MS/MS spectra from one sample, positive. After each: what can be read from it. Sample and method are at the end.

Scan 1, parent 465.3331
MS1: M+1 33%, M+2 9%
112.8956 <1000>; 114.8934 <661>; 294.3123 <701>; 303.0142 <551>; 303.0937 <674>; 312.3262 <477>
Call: Ion formula C26H50KO4+; adduct and structure open. This ion alone may not settle the call. Retention 408 s. Energy setting: 40.

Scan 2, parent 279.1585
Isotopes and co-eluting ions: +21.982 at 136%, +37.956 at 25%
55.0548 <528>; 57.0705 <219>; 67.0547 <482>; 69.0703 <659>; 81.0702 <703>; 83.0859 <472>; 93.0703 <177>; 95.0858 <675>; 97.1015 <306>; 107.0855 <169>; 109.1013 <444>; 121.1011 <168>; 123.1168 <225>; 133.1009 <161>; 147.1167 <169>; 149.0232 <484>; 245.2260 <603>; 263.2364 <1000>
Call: Likely formula C16H22O4 ([M+H]+, ion C16H23O4+). Likely class: Benzene and substituted derivatives. Retention 408 s. Energy setting: 40.
Possible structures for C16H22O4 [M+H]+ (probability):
  Dibutyl phthalate, CCCCOC(=O)c1ccccc1C(=O)OCCCC: 30%
  Diisobutyl phthalate, CC(C)COC(=O)c1ccccc1C(=O)OCC(C)C: 11%
  other: 59%
Fragment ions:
  149.0232: C8H5O3+
  147.1167: C11H15+
  133.1009: C10H13+
  123.1168: C9H15+
  121.1011: C9H13+
  109.1013: C8H13+
  107.0855: C8H11+
  97.1015: C7H13+
  95.0858: C7H11+
  93.0703: C7H9+
  83.0859: C6H11+
  81.0702: C6H9+
  69.0703: C5H9+
  67.0547: C5H7+
  57.0705: C4H9+
  55.0548: C4H7+

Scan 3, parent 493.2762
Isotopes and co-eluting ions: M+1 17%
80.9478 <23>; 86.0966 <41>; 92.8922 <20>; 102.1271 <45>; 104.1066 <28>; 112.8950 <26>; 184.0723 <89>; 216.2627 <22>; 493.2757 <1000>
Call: Fragments with one fitting formula: 104.1066 C5H14NO+, 86.0966 C5H12N+. No confident formula. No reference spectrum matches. Retention 407 s. Energy setting: 40.

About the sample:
Sample origin: Homo sapiens
Acquired on: Thermo Q Exactive HF-X Orbitrap
Study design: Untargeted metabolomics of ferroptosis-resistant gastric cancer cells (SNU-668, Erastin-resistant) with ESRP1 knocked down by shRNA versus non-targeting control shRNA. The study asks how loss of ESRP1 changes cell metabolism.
Strain: SNU-668 Erastin-resistant
Material: gastric cancer cells
Method: positive ion mode
Genotype: ESRP1 knockdown (shRNA)
This injection: treatment: Knockout
Dataset: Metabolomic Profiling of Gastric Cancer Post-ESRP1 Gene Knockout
